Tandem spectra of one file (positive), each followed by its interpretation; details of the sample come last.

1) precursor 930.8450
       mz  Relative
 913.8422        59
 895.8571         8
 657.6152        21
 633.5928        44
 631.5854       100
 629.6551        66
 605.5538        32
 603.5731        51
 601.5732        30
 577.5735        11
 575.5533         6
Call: Best ion formula, uncertain: C59H112NO6+. Observed at 1718 s.

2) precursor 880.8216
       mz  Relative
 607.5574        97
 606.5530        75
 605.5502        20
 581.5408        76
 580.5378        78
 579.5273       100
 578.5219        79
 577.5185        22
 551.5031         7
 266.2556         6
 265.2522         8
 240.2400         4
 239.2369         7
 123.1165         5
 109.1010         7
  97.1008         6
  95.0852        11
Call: Composition C55H108NO6+; not identified further. The selected precursor is its M+2 isotope peak. Observed at 1720 s.

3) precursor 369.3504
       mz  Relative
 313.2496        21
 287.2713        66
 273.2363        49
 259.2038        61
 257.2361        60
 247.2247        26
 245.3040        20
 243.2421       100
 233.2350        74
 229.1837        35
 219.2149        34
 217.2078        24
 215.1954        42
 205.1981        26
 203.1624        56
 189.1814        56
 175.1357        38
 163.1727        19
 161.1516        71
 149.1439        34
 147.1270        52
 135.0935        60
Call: Best ion formula, uncertain: C27H45+. A better scan would help confirm this. Much of the strong signal is not assigned to this ion. Observed at 1725 s.

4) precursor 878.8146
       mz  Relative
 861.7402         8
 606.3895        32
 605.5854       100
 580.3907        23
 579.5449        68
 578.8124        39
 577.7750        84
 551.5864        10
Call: Best ion formula, uncertain: C55H108NO6+. A better scan would help confirm this. Observed at 1708 s.

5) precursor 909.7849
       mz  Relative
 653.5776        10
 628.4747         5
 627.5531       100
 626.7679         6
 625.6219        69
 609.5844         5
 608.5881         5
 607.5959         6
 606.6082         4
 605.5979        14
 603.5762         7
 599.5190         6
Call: Ion C57H106NaO6+, likely [M+Na]+ of C57H106O6; structure open. A better scan would help confirm this. Observed at 1714 s.
Peak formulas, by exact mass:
  627.5531: C38H75O6+

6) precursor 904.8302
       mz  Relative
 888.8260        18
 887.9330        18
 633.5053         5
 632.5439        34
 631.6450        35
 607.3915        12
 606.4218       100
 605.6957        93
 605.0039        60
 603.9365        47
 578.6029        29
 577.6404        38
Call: Best ion formula, uncertain: C57H110NO6+. Much of the strong signal is not assigned to this ion. Observed at 1707 s.

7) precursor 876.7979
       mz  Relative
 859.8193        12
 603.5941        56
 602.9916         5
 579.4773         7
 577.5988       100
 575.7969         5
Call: Best ion formula, uncertain: C55H106NO6+. A better scan would help confirm this. Observed at 1703 s.

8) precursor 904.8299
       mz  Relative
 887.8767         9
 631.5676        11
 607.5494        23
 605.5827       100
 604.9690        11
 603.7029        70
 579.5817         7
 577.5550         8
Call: Composition C57H110NO6+; not identified further. A better scan would help confirm this. Observed at 1726 s.

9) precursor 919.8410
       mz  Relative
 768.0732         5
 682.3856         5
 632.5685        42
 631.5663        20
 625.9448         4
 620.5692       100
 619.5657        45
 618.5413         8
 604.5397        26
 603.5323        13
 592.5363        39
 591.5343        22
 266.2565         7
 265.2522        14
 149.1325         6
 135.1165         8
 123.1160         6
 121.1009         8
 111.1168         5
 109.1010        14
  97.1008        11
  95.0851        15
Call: Composition C57H111N2O6+; not identified further. Another ion of the same compound would help confirm this. Observed at 1720 s.
Peak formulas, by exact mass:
  95.0851: C7H11+
  97.1008: C7H13+
  109.1010: C8H13+
  111.1168: C8H15+
  121.1009: C9H13+
  123.1160: C9H15+
  135.1165: C10H15+
  149.1325: C11H17+
  265.2522: C18H33O+
  591.5343: C38H71O4+
  619.5657: C40H75O4+
  631.5663: C41H75O4+

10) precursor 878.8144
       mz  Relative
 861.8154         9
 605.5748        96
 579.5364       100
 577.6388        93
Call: Best ion formula, uncertain: C55H108NO6+. A better scan would help confirm this. Observed at 1717 s.
Peak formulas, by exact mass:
  579.5364: C37H71O4+

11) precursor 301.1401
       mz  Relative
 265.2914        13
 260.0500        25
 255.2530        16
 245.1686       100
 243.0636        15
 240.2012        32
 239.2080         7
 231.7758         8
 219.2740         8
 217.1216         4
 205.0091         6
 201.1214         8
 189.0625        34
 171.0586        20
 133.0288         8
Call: Best ion formula, uncertain: C16H22NaO4+. A better scan would help confirm this. Observed at 1732 s.

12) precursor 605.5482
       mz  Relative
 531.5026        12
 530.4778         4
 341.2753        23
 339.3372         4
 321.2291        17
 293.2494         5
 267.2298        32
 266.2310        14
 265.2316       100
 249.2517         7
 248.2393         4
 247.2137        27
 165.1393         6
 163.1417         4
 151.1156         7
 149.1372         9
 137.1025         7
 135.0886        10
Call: Best ion formula, uncertain: C39H73O4+. A better scan would help confirm this. Much of the strong signal is not assigned to this ion. Observed at 1713 s.

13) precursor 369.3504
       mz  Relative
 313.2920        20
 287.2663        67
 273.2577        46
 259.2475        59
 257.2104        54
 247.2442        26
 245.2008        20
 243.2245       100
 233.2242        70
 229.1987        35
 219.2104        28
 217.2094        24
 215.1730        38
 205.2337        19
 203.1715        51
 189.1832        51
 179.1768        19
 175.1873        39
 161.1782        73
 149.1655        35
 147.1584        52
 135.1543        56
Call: Best ion formula, uncertain: C27H45+. A better scan would help confirm this. Much of the strong signal is not assigned to this ion. Observed at 1696 s.

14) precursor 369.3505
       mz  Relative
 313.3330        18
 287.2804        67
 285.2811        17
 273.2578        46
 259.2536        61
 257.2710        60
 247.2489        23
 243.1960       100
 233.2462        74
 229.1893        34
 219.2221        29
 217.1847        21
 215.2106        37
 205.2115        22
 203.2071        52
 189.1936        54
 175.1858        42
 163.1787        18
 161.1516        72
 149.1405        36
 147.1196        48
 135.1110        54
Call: Best ion formula, uncertain: C27H45+. A better scan would help confirm this. Much of the strong signal is not assigned to this ion. Observed at 1706 s.

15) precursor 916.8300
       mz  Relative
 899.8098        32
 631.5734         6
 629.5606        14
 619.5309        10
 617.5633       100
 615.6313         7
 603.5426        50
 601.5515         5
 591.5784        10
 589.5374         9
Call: Best ion formula, uncertain: C58H110NO6+. A better scan would help confirm this. Observed at 1695 s.

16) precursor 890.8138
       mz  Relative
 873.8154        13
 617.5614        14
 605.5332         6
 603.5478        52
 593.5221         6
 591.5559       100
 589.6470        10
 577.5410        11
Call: Best ion formula, uncertain: C56H108NO6+. Observed at 1698 s.
Peak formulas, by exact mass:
  873.8154: C56H107NO5+•

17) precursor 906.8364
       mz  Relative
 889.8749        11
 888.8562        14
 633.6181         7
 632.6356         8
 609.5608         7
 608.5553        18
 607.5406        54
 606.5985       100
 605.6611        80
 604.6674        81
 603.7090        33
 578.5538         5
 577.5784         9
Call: Best ion formula, uncertain: C57H110NO6+. The selected precursor is its M+2 isotope peak. Observed at 1718 s.

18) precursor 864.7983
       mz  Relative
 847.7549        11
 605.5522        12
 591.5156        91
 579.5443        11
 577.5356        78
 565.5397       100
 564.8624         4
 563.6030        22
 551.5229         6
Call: Composition C54H106NO6+; not identified further. Observed at 1699 s.

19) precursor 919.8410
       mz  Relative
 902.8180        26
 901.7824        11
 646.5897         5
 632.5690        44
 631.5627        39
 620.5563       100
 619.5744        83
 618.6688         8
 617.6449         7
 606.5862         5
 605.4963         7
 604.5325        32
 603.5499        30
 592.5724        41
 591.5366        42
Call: Best ion formula, uncertain: C57H111N2O6+. Observed at 1720 s.

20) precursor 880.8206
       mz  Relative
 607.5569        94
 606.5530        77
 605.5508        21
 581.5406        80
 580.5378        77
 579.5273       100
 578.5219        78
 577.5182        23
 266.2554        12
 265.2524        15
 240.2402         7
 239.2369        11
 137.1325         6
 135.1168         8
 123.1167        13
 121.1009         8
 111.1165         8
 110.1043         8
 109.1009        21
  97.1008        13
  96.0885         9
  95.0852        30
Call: Composition C55H108NO6+; not identified further. The selected precursor is its M+2 isotope peak. Observed at 1711 s.

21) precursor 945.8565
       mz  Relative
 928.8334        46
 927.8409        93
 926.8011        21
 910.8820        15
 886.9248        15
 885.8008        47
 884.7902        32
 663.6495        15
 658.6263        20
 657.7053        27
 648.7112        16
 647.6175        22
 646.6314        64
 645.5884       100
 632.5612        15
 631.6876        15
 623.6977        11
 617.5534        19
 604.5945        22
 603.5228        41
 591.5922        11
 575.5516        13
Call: Best ion formula, uncertain: C59H113N2O6+. Another ion of the same compound would help confirm this. Observed at 1721 s.
Peak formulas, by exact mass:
  575.5516: C37H71N2O2+
  603.5228: C38H69NO4+•
  631.6876: C43H87N2+
  632.5612: C40H74NO4+
  658.6263: C44H82O3+•
  884.7902: C56H104N2O5+•
  885.8008: C56H105N2O5+
  928.8334: C59H110NO6+

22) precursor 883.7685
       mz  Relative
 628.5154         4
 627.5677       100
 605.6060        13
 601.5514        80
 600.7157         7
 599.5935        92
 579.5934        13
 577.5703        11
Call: Ion C55H104NaO6+, likely [M+Na]+ of C55H104O6; structure open. Likely class: Glycerolipids. A better scan would help confirm this. Observed at 1716 s.
Peak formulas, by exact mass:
  601.5514: C38H74NaO3+

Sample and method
Source: Homo sapiens
Method: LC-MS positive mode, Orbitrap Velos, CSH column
Extract: modified Folch chloroform/methanol
Material: plasma
Title: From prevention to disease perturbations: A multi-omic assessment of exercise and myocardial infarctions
